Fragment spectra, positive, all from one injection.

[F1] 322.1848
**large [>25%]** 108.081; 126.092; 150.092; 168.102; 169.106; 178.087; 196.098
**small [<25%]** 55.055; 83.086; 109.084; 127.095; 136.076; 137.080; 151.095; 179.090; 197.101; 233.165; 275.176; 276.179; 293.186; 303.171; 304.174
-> Likely formula C17H24N2O4 ([M+H]+, ion C17H25N2O4+). What was isolated is the M+1 isotope of that ion. (p = 0.80). Eluted at 3.1 min.

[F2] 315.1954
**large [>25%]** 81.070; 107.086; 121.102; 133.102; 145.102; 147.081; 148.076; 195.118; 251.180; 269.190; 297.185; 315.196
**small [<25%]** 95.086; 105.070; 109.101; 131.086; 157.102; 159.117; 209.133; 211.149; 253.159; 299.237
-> Precursor loses H2O to 297.185, CH2O2 to 269.190, CH2O2 + H2O to 251.180. Fragments with one fitting formula: 159.117 C12H15+, 157.102 C12H13+, 145.102 C11H13+, 133.102 C10H13+, 131.086 C10H11+, 121.102 C9H13+, 109.101 C8H13+, 107.086 C8H11+, 105.070 C8H9+, 95.086 C7H11+, 81.070 C6H9+. Eluted at 3.1 min.

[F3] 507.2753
**large [>25%]** 60.081 [C3H10N+]; 85.029 [C4H5O2+]; 119.086 [C9H11+]; 126.022 [C2H8NO3S+]; 144.102 [C7H14NO2+]; 175.149 [C13H19+]; 185.133 [C14H17+]; 203.144 [C14H19O+]; 221.154 [C14H21O2+]; 382.259 [C21H36NO5+]; 507.275 [precursor]
**small [<25%]** 81.070 [C6H9+]; 93.070 [C7H9+]; 107.086 [C8H11+]; 121.102 [C9H13+]; 123.081 [C8H11O+]; 137.097 [C9H13O+]; 162.113 [C7H16NO3+]; 206.082 [C11H12NO3+]; 346.169 [C16H28NO5S+]; 381.275 [C21H37N2O4+]; 383.262
-> Likely formula C23H42N2O8S ([M+H]+, ion C23H43N2O8S+). (p = 0.78). Eluted at 3.1 min.
Candidates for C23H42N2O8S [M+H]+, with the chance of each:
- C[N+](C)(C)CC(CC(=O)[O-])OC(=O)CCCCCCCC=CCCCC(=O)NCCS(=O)(=O)O (in silico) 11%
- other 89%

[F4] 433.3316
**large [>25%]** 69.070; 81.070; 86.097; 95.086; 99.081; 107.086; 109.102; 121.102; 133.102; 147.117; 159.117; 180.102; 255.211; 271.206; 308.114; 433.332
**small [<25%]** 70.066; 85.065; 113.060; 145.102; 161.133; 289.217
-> Fragments with one fitting formula: 161.133 C12H17+, 159.117 C12H15+, 147.117 C11H15+, 145.102 C11H13+, 133.102 C10H13+, 121.102 C9H13+, 113.060 C6H9O2+, 109.102 C8H13+, 107.086 C8H11+, 99.081 C6H11O+, 95.086 C7H11+, 86.097 C5H12N+, 85.065 C5H9O+, 81.070 C6H9+, 70.066 C4H8N+, 69.070 C5H9+. Commonly read as 86.097 (leucine or isoleucine immonium), 70.066 (proline immonium), though other structures fit. Eluted at 3.1 min.

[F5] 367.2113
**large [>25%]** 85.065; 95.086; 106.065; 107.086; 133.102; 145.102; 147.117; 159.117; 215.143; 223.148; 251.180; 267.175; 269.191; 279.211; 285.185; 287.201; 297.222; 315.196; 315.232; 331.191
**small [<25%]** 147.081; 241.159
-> Best ion formula, uncertain: C18H32NaO6+. Another ion of the same compound would help confirm this. Eluted at 3.1 min.

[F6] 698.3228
**large [>25%]** 283.144; 450.170 [C21H28N3O6S+]; 451.173
**small [<25%]** 180.102 [C10H14NO2+]; 225.139; 257.165 [C16H21N2O+]; 271.144; 284.151 [C15H18N5O+]; 285.160; 299.139; 301.155; 302.159; 303.171 [C17H23N2O3+]; 325.155; 326.158; 390.148 [C19H24N3O4S+]; 408.159 [C19H26N3O5S+]; 410.175; 452.168; 573.238 [C28H37N4O7S+]; 574.244 [C33H36NO8+]; 698.322 [precursor]
-> Likely formula C35H47N5O8S ([M+H]+, ion C35H48N5O8S+). (p = 0.85). Eluted at 3.1 min.

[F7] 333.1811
**large [>25%]** 180.102 [C10H14NO2+]; 209.105 [C11H15NO3+•]; 210.113 [C11H16NO3+]
**small [<25%]** 95.086 [C7H11+]; 107.086 [C8H11+]; 109.102 [C8H13+]; 121.102 [C9H13+]; 147.117 [C11H15+]; 150.092 [C9H12NO+]; 164.107 [C10H14NO+]; 194.082 [C10H12NO3+]; 211.117; 241.195; 251.180; 257.129 [C15H17N2O2+ (loss of C3H8O2)]; 259.206; 269.190; 285.124 [C16H17N2O3+ (loss of C2H8O)]; 287.201; 301.155 [C17H21N2O3+ (loss of CH4O)]; 315.196; 333.181 [precursor]
-> Best ion formula, uncertain: C18H25N2O4+. (p = 0.52). Eluted at 3.1 min.

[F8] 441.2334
**large [>25%]** 70.066 [C4H8N+]; 177.055 [C10H9O3+]; 230.114 [C9H16N3O4+]
**small [<25%]** 71.069; 72.081 [C4H10N+]; 107.086; 109.102; 119.086; 126.022; 133.061 [C4H9N2O3+]; 133.102; 145.029 [C9H5O2+]; 151.112; 165.091 [C10H13O2+]; 178.059; 184.134; 203.108; 213.088 [C9H13N2O4+]; 231.118; 265.155 [C14H21N2O3+]; 353.248; 371.259
-> Likely formula C20H32N4O7 ([M+H]+, ion C20H33N4O7+). (p = 0.81). Eluted at 3.1 min.

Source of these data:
Sample origin: Mus musculus
Acquired on: Q Exactive
Study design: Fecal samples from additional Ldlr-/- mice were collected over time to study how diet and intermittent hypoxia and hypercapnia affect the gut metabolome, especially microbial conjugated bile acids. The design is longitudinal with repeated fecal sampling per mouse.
Material: feces
Study: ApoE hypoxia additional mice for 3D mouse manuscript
Keywords: bile acids, murine
